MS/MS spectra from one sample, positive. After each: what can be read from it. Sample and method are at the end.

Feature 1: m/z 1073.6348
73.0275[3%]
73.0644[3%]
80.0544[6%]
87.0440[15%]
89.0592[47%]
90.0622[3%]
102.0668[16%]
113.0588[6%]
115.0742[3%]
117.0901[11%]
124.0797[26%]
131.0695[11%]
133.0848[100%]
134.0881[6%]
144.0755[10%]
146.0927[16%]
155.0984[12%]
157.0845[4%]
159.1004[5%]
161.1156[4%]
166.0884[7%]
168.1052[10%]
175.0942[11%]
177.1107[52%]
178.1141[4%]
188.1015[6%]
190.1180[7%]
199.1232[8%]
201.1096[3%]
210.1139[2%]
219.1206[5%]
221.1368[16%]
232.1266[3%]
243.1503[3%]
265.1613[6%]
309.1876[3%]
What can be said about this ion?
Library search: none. No confident formula. Small ions: 89.0592 C4H9O2+, 87.0440 C4H7O2+. RT = 5.6 min

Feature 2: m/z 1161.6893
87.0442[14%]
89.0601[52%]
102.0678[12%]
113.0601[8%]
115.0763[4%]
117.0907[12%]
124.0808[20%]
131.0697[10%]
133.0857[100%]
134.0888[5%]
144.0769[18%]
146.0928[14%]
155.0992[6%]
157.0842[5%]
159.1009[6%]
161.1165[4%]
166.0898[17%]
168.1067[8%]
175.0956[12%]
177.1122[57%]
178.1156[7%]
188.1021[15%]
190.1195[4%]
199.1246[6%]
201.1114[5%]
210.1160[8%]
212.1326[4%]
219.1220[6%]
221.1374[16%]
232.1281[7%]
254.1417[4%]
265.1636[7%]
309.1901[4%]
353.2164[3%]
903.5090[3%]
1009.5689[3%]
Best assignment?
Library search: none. No confident formula. Small ions: 113.0601 C6H9O2+, 89.0601 C4H9O2+, 87.0442 C4H7O2+. RT = 5.7 min

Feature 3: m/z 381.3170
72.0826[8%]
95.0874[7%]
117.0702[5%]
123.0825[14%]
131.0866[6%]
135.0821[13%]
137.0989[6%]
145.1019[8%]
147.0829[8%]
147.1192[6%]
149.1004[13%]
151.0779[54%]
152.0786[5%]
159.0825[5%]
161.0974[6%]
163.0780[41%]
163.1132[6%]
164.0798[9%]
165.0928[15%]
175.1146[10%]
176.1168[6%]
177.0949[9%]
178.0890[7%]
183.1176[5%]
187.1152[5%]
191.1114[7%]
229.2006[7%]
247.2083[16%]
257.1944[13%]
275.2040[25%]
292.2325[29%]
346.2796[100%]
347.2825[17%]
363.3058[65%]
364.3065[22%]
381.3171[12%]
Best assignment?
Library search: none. No confident formula. Losses from the precursor: H2O + NH3 to 346.2796. Small ions: 145.1019 C11H13+, 117.0702 C9H9+. RT = 5.7 min

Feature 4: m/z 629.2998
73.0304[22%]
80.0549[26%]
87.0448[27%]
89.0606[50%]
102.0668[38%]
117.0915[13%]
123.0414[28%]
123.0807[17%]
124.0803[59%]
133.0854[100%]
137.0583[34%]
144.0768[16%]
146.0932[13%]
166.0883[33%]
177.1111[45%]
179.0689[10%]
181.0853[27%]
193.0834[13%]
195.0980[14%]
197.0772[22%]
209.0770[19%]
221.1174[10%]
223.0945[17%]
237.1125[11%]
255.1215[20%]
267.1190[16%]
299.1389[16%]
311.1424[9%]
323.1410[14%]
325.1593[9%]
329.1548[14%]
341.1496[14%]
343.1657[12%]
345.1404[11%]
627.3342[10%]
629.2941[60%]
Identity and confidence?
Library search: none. No confident formula. Small ions: 117.0915 C6H13O2+, 89.0606 C4H9O2+, 87.0448 C4H7O2+. RT = 6.0 min

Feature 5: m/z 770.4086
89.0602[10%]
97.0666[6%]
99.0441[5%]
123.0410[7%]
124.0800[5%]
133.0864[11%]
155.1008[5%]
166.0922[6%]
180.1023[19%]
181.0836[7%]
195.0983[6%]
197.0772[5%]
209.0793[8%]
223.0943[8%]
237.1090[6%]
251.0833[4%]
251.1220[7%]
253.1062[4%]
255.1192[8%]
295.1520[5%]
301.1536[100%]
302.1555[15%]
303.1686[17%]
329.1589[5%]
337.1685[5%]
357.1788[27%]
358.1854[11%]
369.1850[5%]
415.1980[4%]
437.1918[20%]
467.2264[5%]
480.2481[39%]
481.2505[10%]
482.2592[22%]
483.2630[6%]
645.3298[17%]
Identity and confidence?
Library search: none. No confident formula. Small ions: 133.0864 C6H13O3+, 89.0602 C4H9O2+. RT = 6.3 min

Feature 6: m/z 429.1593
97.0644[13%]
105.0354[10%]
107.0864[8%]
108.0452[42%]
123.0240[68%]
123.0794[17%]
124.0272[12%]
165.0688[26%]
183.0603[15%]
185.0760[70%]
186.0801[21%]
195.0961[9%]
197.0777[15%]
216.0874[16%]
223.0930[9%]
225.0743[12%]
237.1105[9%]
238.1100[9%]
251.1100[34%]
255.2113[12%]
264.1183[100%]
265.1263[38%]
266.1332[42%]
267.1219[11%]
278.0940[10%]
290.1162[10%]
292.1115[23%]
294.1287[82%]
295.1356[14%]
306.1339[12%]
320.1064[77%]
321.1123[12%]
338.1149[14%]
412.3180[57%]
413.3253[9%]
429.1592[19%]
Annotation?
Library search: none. No confident formula. Small ions: 108.0452 C6H6NO+, 107.0864 C8H11+. RT = 6.4 min

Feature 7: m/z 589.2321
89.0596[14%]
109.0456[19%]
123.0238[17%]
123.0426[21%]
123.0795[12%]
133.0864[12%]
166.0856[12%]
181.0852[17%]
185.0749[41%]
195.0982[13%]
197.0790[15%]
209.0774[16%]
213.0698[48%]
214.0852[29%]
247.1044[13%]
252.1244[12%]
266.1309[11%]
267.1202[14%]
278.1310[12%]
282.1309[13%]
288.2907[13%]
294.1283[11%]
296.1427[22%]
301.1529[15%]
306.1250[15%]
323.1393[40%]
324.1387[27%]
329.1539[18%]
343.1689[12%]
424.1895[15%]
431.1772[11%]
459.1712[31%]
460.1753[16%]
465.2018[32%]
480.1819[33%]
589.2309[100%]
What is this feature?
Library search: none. No confident formula. Small ions: 133.0864 C6H13O3+, 89.0596 C4H9O2+. RT = 6.5 min

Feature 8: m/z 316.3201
71.0867[7%]
74.0607[100%] (C3H8NO+)
75.0654[4%]
83.0881[5%]
85.0286[3%]
85.0691[3%]
85.1011[13%] (C6H13+)
86.1020[3%]
95.0816[3%]
97.0661[6%]
99.1147[3%]
101.0591[3%]
109.0646[4%]
109.1038[3%]
111.0452[3%]
111.0803[9%] (C7H11O+)
113.0600[5%]
115.0757[5%] (C6H11O2+)
119.0877[4%]
122.0740[3%]
123.0806[6%]
123.1166[3%]
124.0815[3%]
135.1156[4%]
145.1010[3%]
157.0149[5%]
167.1054[3%]
177.0910[5%]
181.0834[7%]
240.2628[3%]
314.3088[3%]
316.3198[68%] (C19H42NO2+ (precursor))
What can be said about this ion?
Best ion formula, uncertain: C19H42NO2+. Estimated probability 0.84. RT = 7.6 min.
Candidates, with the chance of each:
  FA 19:0, CCCCCCCCCCCCCCCCCCC(=O)O as [M+NH4]+, p=0.12
  1-O-hexadecyl-2-amino-glycerol, CCCCCCCCCCCCCCCCOCC(N)CO as [M+H]+, p=0.10
  something else, p=0.78

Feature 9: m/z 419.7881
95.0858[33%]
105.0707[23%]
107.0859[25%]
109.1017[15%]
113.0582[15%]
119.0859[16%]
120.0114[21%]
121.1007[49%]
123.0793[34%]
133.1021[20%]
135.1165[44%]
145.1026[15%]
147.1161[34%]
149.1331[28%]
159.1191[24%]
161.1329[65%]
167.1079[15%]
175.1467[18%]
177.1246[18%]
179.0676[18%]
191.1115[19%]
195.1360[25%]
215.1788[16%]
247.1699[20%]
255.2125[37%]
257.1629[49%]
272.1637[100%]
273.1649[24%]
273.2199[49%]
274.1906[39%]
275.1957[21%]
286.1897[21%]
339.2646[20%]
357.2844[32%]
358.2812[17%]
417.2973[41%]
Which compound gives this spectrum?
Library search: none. No confident formula. Small ions: 161.1329 C12H17+, 149.1331 C11H17+, 147.1161 C11H15+, 135.1165 C10H15+, 133.1021 C10H13+, 121.1007 C9H13+, 119.0859 C9H11+, 109.1017 C8H13+, 107.0859 C8H11+, 105.0707 C8H9+, 95.0858 C7H11+. RT = 7.6 min

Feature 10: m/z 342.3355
69.0714[8%]
71.0838[7%]
74.0600[88%] (C3H8NO+)
75.0645[5%]
81.0698[7%] (C6H9+)
83.0859[28%] (C6H11+)
85.0286[6%] (C4H5O2+)
91.0523[7%]
92.0715[9%] (C3H10NO2+)
95.0863[14%] (C7H11+)
97.0654[6%] (C6H9O+)
97.1019[22%] (C7H13+)
107.0846[11%] (C8H11+)
109.0652[6%] (C7H9O+)
109.1007[16%] (C8H13+)
111.0448[6%]
111.0790[11%]
113.0614[6%]
119.0822[5%]
121.0993[7%]
123.0413[7%]
123.0811[22%]
125.0965[8%] (C8H13O+)
135.1151[14%]
137.0970[16%] (C9H13O+)
139.0098[6%]
139.0782[8%]
139.1108[9%] (C9H15O+)
165.0515[6%]
181.0810[10%]
183.0633[6%]
209.0784[28%]
255.1229[6%]
321.2101[9%]
339.2224[11%]
342.3350[100%] (C21H44NO2+ (precursor))
Best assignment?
Best ion formula, uncertain: C21H44NO2+. Estimated probability 0.52. RT = 7.7 min

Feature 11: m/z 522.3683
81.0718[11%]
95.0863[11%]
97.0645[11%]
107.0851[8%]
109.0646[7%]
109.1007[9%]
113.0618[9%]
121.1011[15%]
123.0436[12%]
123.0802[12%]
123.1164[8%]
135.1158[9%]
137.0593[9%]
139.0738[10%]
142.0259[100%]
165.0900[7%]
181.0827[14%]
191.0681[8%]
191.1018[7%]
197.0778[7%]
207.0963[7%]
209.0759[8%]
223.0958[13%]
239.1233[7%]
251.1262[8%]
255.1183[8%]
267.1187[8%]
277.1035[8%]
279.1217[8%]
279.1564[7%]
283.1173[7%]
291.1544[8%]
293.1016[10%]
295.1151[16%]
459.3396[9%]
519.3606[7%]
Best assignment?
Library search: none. No confident formula. Small ions: 123.1164 C9H15+, 121.1011 C9H13+, 109.1007 C8H13+, 107.0851 C8H11+, 95.0863 C7H11+. RT = 8.0 min

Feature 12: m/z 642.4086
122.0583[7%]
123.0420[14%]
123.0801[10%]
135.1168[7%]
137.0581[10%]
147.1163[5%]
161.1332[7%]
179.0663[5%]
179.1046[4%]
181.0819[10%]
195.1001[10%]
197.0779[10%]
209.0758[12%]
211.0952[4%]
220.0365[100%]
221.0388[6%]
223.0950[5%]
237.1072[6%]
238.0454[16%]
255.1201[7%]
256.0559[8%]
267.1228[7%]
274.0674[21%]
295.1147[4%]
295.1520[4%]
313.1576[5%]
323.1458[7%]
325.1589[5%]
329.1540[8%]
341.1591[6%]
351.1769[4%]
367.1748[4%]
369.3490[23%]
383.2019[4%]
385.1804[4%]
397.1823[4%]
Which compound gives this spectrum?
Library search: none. No confident formula. Small ions: 161.1332 C12H17+, 147.1163 C11H15+, 135.1168 C10H15+. RT = 8.0 min

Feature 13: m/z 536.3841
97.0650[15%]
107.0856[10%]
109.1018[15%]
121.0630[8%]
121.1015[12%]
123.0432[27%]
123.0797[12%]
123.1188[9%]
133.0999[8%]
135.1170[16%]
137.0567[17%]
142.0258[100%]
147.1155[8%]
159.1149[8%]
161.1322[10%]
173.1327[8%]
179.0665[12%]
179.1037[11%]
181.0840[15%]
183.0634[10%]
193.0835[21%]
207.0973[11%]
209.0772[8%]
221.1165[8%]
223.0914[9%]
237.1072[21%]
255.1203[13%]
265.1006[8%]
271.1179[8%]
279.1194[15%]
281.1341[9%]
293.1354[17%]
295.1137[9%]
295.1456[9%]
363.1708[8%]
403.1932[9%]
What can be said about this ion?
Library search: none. No confident formula. Small ions: 173.1327 C13H17+, 161.1322 C12H17+, 135.1170 C10H15+, 121.1015 C9H13+, 109.1018 C8H13+, 107.0856 C8H11+, 97.0650 C6H9O+. RT = 8.2 min

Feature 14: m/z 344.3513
71.0846[5%] (C5H11+)
74.0606[100%] (C3H8NO+)
81.0707[5%] (C6H9+)
85.0644[5%] (C5H9O+)
85.1015[15%] (C6H13+)
92.0703[10%] (C3H10NO2+)
95.0834[9%]
97.0656[13%] (C6H9O+)
99.0463[6%]
101.0593[4%] (C5H9O2+)
105.0701[7%]
107.0840[7%]
109.0626[10%]
109.1018[10%] (C8H13+)
111.0427[5%]
123.0419[20%]
123.0814[14%]
124.0835[6%]
128.9635[5%]
137.0953[9%]
137.1329[5%] (C10H17+)
139.0726[8%]
149.0966[8%]
157.1010[4%]
161.0937[6%]
163.1127[5%]
169.0205[4%]
169.0825[9%]
180.1080[4%]
197.0797[7%]
231.0901[5%]
237.1539[5%]
255.1205[8%]
256.1238[9%]
326.3324[6%]
344.3507[76%] (C21H46NO2+ (precursor))
Best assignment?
Best ion formula, uncertain: C21H46NO2+. Estimated probability 0.66. RT = 8.4 min

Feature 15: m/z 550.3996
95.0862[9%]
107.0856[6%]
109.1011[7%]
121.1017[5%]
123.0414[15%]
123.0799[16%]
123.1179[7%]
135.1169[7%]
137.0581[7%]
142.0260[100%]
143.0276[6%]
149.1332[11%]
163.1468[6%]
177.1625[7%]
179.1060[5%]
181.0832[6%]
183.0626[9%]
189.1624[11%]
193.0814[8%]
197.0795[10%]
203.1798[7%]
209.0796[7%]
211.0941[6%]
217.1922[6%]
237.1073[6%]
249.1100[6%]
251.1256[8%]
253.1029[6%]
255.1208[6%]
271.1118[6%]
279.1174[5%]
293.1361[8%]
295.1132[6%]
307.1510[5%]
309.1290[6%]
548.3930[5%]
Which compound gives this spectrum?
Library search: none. No confident formula. Small ions: 149.1332 C11H17+, 135.1169 C10H15+, 123.1179 C9H15+, 121.1017 C9H13+, 109.1011 C8H13+, 107.0856 C8H11+, 95.0862 C7H11+. RT = 8.4 min

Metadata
Source given for the study: Homo sapiens
Mass spectrometer: maXis
Run details: extract: ethanol; method: C18 RP-UHPLC, positive polarity, Bruker maXis Impact
Project: CIAO C18-LC-MS/MS Positive Polarity
Tags: fecal, plasma, food
